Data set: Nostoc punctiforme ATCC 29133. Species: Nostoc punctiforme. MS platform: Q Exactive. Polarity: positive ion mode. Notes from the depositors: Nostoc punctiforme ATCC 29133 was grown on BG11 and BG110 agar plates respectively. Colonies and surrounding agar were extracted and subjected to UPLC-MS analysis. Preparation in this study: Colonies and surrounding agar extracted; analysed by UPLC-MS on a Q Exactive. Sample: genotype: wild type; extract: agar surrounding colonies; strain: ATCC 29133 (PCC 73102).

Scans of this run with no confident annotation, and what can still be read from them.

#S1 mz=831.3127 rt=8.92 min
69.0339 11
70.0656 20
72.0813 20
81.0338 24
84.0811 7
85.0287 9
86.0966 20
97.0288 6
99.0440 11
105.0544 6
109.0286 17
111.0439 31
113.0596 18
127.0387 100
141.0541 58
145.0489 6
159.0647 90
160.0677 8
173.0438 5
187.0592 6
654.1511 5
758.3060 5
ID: Low-mass fragments fit 109.0286 C6H5O2+, 105.0544 C4H9O3+, 97.0288 C5H5O2+, 86.0966 C5H12N+, 85.0287 C4H5O2+, 84.0811 C5H10N+, 81.0338 C5H5O+, 72.0813 C4H10N+, 70.0656 C4H8N+, 69.0339 C4H5O+. Commonly read as 86.0966 (leucine or isoleucine immonium), 70.0656 (proline immonium), though other structures fit. Formula: undetermined. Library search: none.

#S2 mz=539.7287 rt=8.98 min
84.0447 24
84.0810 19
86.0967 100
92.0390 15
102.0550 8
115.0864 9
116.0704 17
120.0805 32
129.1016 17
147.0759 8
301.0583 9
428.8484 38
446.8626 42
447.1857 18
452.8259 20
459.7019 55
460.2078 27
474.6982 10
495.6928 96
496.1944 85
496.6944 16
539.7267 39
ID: Low-mass fragments fit 120.0805 C8H10N+, 116.0704 C5H10NO2+, 115.0864 C5H11N2O+, 102.0550 C4H8NO2+, 86.0967 C5H12N+, 84.0810 C5H10N+, 84.0447 C4H6NO+. Commonly read as 120.0805 (phenylalanine immonium), 86.0967 (leucine or isoleucine immonium), 84.0810 (lysine or pipecolate immonium), though other structures fit. Formula: undetermined. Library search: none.

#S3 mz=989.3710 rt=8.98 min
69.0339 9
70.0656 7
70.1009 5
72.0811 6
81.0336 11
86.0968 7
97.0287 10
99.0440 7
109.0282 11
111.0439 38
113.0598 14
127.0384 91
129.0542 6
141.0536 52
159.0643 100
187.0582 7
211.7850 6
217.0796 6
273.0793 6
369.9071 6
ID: Low-mass fragments fit 97.0287 C5H5O2+, 86.0968 C5H12N+, 81.0336 C5H5O+, 72.0811 C4H10N+, 70.0656 C4H8N+, 69.0339 C4H5O+. Formula: undetermined. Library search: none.

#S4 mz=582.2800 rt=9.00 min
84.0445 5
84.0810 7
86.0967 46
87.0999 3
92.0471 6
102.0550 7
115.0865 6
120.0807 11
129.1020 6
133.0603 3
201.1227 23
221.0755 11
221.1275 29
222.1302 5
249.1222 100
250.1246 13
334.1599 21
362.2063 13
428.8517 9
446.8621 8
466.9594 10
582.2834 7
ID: Low-mass fragments fit 120.0807 C8H10N+, 115.0865 C5H11N2O+, 102.0550 C4H8NO2+, 86.0967 C5H12N+, 84.0810 C5H10N+. Commonly read as 86.0967 (leucine or isoleucine immonium), though other structures fit. Formula: undetermined. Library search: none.

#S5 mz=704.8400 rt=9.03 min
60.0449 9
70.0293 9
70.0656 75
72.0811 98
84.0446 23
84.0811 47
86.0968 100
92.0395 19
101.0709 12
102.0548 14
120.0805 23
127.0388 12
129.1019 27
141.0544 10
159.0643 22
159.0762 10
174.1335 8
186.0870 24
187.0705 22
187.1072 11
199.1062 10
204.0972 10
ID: Low-mass fragments fit 159.0762 C6H11N2O3+, 120.0805 C8H10N+, 102.0548 C4H8NO2+, 101.0709 C4H9N2O+, 86.0968 C5H12N+, 84.0811 C5H10N+, 84.0446 C4H6NO+, 72.0811 C4H10N+, 70.0656 C4H8N+, 70.0293 C3H4NO+, 60.0449 C2H6NO+. Commonly read as 120.0805 (phenylalanine immonium), 86.0968 (leucine or isoleucine immonium), 84.0811 (lysine or pipecolate immonium), though other structures fit. Formula: undetermined. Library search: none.

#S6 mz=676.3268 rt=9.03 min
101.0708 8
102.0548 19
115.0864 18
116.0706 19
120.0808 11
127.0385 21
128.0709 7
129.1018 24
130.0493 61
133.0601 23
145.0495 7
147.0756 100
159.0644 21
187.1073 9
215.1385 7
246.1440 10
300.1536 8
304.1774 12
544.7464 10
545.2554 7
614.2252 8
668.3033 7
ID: Low-mass fragments fit 128.0709 C6H10NO2+, 120.0808 C8H10N+, 116.0706 C5H10NO2+, 115.0864 C5H11N2O+, 102.0548 C4H8NO2+, 101.0708 C4H9N2O+. Formula: undetermined. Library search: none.

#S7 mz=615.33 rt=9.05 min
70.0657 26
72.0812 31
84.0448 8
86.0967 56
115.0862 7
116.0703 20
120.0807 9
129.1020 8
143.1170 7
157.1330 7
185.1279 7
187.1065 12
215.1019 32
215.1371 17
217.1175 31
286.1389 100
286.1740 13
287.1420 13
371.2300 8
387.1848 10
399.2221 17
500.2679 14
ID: Low-mass fragments fit 120.0807 C8H10N+, 116.0703 C5H10NO2+, 115.0862 C5H11N2O+, 86.0967 C5H12N+, 84.0448 C4H6NO+, 72.0812 C4H10N+, 70.0657 C4H8N+. Commonly read as 86.0967 (leucine or isoleucine immonium), 70.0657 (proline immonium), though other structures fit. Formula: undetermined. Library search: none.

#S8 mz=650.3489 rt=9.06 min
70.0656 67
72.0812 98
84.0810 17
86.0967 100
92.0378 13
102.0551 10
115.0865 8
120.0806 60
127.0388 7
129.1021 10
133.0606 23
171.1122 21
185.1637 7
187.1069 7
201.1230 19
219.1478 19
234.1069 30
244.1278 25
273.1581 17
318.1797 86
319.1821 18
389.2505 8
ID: Low-mass fragments fit 120.0806 C8H10N+, 115.0865 C5H11N2O+, 102.0551 C4H8NO2+, 86.0967 C5H12N+, 84.0810 C5H10N+, 72.0812 C4H10N+, 70.0656 C4H8N+. Commonly read as 120.0806 (phenylalanine immonium), 86.0967 (leucine or isoleucine immonium), 84.0810 (lysine or pipecolate immonium), though other structures fit. Formula: undetermined. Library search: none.
